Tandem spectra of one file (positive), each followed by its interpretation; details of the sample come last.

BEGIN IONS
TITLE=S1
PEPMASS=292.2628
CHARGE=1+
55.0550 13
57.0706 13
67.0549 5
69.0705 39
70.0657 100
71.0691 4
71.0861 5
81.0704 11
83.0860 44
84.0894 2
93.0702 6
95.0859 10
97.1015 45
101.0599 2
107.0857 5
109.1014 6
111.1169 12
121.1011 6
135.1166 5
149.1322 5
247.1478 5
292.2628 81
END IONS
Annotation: Fragments with one fitting formula: 135.1166 C10H15+, 111.1169 C8H15+, 109.1014 C8H13+, 107.0857 C8H11+, 97.1015 C7H13+, 95.0859 C7H11+, 93.0702 C7H9+. Elutes at 61.4 min.

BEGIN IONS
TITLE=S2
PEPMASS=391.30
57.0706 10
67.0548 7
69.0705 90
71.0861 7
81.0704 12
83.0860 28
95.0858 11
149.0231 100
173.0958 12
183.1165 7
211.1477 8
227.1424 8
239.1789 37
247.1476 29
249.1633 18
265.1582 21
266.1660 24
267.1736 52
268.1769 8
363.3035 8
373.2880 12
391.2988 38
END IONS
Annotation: Fragments with one fitting formula: 95.0858 C7H11+. Elutes at 61.4 min.

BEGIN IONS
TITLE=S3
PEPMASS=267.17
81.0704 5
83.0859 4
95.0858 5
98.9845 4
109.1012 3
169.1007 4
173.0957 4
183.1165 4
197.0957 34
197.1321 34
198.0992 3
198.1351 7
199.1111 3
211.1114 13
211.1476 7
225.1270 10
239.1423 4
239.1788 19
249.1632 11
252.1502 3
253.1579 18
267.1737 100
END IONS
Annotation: Fragments with one fitting formula: 109.1012 C8H13+, 95.0858 C7H11+, 83.0859 C6H11+. Elutes at 61.4 min.

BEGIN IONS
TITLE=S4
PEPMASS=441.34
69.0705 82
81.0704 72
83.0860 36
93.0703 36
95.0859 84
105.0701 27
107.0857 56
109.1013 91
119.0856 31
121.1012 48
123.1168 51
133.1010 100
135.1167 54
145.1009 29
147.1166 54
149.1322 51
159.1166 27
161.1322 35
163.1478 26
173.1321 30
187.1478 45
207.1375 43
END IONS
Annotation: Fragments with one fitting formula: 173.1321 C13H17+, 163.1478 C12H19+, 161.1322 C12H17+, 159.1166 C12H15+, 149.1322 C11H17+, 147.1166 C11H15+, 145.1009 C11H13+, 135.1167 C10H15+, 133.1010 C10H13+, 123.1168 C9H15+, 119.0856 C9H11+, 109.1013 C8H13+, 107.0857 C8H11+, 105.0701 C8H9+, 95.0859 C7H11+, 93.0703 C7H9+. Elutes at 61.4 min.

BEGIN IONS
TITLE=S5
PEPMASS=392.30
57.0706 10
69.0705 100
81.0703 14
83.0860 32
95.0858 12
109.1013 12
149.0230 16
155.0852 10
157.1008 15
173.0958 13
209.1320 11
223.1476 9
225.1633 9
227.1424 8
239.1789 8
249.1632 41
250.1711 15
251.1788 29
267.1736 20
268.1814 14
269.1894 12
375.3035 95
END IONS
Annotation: Fragments with one fitting formula: 157.1008 C12H13+, 155.0852 C12H11+, 109.1013 C8H13+, 95.0858 C7H11+. Elutes at 61.4 min.

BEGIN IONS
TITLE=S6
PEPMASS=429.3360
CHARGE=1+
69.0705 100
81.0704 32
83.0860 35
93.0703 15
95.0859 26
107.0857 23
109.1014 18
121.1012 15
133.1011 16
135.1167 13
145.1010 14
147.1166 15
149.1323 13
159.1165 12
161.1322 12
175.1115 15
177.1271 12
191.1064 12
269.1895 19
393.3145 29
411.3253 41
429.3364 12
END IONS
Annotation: Fragments with one fitting formula: 161.1322 C12H17+, 159.1165 C12H15+, 149.1323 C11H17+, 147.1166 C11H15+, 145.1010 C11H13+, 135.1167 C10H15+, 133.1011 C10H13+, 109.1014 C8H13+, 107.0857 C8H11+, 95.0859 C7H11+, 93.0703 C7H9+. Elutes at 61.4 min.

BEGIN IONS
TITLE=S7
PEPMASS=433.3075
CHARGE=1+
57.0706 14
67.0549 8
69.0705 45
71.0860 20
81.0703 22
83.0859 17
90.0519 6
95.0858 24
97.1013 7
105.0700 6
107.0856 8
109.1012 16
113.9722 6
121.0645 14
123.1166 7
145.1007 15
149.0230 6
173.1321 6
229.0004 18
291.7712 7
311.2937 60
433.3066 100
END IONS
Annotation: Fragments with one fitting formula: 173.1321 C13H17+, 145.1007 C11H13+, 123.1166 C9H15+, 121.0645 C8H9O+, 109.1012 C8H13+, 107.0856 C8H11+, 105.0700 C8H9+, 97.1013 C7H13+, 95.0858 C7H11+, 83.0859 C6H11+. Elutes at 61.4 min.

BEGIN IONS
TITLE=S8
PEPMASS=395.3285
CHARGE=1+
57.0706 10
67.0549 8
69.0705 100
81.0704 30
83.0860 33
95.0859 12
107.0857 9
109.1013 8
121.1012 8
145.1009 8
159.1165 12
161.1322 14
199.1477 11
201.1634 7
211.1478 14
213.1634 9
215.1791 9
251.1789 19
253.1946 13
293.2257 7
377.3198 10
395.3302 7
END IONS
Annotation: Fragments with one fitting formula: 161.1322 C12H17+, 159.1165 C12H15+, 145.1009 C11H13+, 109.1013 C8H13+, 107.0857 C8H11+, 95.0859 C7H11+. Elutes at 61.4 min.

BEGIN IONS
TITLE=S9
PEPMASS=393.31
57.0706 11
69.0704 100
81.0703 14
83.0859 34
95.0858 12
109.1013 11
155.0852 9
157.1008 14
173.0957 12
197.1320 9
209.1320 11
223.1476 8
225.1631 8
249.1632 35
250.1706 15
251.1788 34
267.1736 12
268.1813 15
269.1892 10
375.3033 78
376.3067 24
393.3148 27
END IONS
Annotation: Fragments with one fitting formula: 157.1008 C12H13+, 155.0852 C12H11+, 109.1013 C8H13+, 95.0858 C7H11+. Elutes at 61.4 min.

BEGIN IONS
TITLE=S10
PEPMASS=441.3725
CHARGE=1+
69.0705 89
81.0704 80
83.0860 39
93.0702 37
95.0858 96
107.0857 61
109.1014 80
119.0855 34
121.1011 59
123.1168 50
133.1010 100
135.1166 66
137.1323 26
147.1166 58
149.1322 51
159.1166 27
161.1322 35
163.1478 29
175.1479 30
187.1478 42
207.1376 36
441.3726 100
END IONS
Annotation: Fragments with one fitting formula: 163.1478 C12H19+, 161.1322 C12H17+, 159.1166 C12H15+, 149.1322 C11H17+, 147.1166 C11H15+, 137.1323 C10H17+, 135.1166 C10H15+, 133.1010 C10H13+, 123.1168 C9H15+, 119.0855 C9H11+, 109.1014 C8H13+, 107.0857 C8H11+, 95.0858 C7H11+, 93.0702 C7H9+. Elutes at 61.5 min.

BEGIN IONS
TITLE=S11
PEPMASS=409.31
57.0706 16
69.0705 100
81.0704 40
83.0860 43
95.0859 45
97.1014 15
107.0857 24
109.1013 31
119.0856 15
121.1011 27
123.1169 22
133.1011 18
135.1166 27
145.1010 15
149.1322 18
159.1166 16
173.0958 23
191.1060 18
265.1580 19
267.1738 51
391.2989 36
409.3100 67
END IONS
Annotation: Fragments with one fitting formula: 159.1166 C12H15+, 149.1322 C11H17+, 145.1010 C11H13+, 135.1166 C10H15+, 133.1011 C10H13+, 123.1169 C9H15+, 119.0856 C9H11+, 109.1013 C8H13+, 107.0857 C8H11+, 97.1014 C7H13+, 95.0859 C7H11+. Elutes at 61.5 min.

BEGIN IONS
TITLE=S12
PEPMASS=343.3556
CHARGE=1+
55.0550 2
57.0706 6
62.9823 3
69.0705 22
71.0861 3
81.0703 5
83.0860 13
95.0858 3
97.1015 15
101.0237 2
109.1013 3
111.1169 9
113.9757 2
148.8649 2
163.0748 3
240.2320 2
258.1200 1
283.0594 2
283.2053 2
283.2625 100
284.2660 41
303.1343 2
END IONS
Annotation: Fragments with one fitting formula: 111.1169 C8H15+, 97.1015 C7H13+. Elutes at 61.5 min.

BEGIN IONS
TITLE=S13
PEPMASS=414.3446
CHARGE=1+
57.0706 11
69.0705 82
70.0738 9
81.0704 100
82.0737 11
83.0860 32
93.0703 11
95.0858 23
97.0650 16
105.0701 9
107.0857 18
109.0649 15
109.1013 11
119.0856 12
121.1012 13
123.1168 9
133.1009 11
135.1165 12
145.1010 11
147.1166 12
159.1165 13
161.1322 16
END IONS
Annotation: Fragments with one fitting formula: 161.1322 C12H17+, 159.1165 C12H15+, 147.1166 C11H15+, 145.1010 C11H13+, 135.1165 C10H15+, 133.1009 C10H13+, 123.1168 C9H15+, 119.0856 C9H11+, 109.1013 C8H13+, 109.0649 C7H9O+, 107.0857 C8H11+, 105.0701 C8H9+, 97.0650 C6H9O+, 95.0858 C7H11+, 93.0703 C7H9+. Elutes at 61.5 min.

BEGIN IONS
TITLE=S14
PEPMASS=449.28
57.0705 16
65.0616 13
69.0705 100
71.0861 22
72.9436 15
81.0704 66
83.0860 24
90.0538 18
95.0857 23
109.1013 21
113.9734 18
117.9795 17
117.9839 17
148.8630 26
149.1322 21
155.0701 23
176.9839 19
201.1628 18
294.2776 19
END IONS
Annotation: Fragments with one fitting formula: 155.0701 C8H11O3+, 149.1322 C11H17+, 109.1013 C8H13+, 95.0857 C7H11+. Elutes at 61.5 min.

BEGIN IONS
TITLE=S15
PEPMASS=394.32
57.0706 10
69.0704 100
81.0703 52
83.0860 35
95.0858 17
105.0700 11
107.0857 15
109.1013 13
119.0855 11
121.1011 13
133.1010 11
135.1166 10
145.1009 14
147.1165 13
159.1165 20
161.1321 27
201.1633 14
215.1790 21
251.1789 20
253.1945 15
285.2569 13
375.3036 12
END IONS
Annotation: Fragments with one fitting formula: 161.1321 C12H17+, 159.1165 C12H15+, 147.1165 C11H15+, 145.1009 C11H13+, 135.1166 C10H15+, 133.1010 C10H13+, 119.0855 C9H11+, 109.1013 C8H13+, 107.0857 C8H11+, 105.0700 C8H9+, 95.0858 C7H11+. Elutes at 61.5 min.

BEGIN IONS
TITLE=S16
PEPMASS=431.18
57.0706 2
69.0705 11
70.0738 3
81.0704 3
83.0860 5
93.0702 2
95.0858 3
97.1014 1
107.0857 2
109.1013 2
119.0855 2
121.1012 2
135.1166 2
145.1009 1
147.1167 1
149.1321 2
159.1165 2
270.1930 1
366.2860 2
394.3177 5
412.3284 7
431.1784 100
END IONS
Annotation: Fragments with one fitting formula: 159.1165 C12H15+, 149.1321 C11H17+, 147.1167 C11H15+, 145.1009 C11H13+, 135.1166 C10H15+, 119.0855 C9H11+, 109.1013 C8H13+, 107.0857 C8H11+, 97.1014 C7H13+, 95.0858 C7H11+, 93.0702 C7H9+. Elutes at 61.6 min.

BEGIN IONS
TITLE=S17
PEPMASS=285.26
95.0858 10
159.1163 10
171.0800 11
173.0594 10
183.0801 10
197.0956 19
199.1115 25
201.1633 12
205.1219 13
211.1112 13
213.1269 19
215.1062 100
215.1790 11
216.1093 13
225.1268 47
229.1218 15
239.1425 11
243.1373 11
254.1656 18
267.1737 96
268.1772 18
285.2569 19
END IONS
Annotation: No annotation. Elutes at 61.6 min.

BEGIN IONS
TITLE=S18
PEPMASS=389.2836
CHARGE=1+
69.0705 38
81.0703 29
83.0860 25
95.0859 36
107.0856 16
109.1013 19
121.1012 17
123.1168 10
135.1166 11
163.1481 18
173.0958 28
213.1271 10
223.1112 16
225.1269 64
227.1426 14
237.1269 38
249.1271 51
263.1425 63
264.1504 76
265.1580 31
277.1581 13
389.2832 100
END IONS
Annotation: Fragments with one fitting formula: 163.1481 C12H19+, 135.1166 C10H15+, 123.1168 C9H15+, 109.1013 C8H13+, 107.0856 C8H11+, 95.0859 C7H11+. Elutes at 61.6 min.

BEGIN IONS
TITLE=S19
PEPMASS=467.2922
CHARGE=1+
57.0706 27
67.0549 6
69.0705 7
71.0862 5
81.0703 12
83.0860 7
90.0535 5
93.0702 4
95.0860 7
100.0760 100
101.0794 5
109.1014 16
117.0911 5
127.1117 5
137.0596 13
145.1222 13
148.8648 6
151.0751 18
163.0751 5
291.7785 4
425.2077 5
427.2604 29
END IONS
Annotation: Fragments with one fitting formula: 145.1222 C8H17O2+, 137.0596 C8H9O2+, 127.1117 C8H15O+, 109.1014 C8H13+, 100.0760 C5H10NO+. Elutes at 61.6 min.

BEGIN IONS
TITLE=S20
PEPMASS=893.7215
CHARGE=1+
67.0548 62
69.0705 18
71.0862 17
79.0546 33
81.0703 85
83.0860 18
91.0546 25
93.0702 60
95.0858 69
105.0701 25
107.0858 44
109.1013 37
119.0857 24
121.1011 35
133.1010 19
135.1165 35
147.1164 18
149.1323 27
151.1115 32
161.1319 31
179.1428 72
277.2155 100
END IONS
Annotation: Fragments with one fitting formula: 161.1319 C12H17+, 151.1115 C10H15O+, 149.1323 C11H17+, 147.1164 C11H15+, 135.1165 C10H15+, 133.1010 C10H13+, 119.0857 C9H11+, 109.1013 C8H13+, 107.0858 C8H11+, 105.0701 C8H9+, 95.0858 C7H11+, 93.0702 C7H9+, 91.0546 C7H7+, 79.0546 C6H7+. Possible markers: 91.0546 (benzyl or tropylium). Elutes at 61.6 min.

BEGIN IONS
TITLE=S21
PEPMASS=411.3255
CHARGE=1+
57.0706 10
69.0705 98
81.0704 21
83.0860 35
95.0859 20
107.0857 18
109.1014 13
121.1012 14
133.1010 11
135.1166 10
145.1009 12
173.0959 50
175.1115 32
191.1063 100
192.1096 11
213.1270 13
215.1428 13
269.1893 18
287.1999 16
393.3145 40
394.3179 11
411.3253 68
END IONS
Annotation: Fragments with one fitting formula: 145.1009 C11H13+, 135.1166 C10H15+, 133.1010 C10H13+, 109.1014 C8H13+, 107.0857 C8H11+, 95.0859 C7H11+. Elutes at 61.7 min.

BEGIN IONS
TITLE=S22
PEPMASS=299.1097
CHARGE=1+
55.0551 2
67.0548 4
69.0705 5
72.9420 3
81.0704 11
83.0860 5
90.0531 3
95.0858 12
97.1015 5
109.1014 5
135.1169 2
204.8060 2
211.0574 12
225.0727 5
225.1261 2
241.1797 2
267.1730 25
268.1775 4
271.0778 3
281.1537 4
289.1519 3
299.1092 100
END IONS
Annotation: Fragments with one fitting formula: 135.1169 C10H15+, 109.1014 C8H13+, 97.1015 C7H13+, 95.0858 C7H11+. Elutes at 61.7 min.

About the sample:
Source: Aspergillus wentii
Instrument: Q Exactive
Study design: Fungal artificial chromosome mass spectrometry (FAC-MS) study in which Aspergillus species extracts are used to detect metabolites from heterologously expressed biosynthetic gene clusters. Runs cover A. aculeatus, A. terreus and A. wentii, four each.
Title: FAC-MS A terreus
Tags: FAC-MS
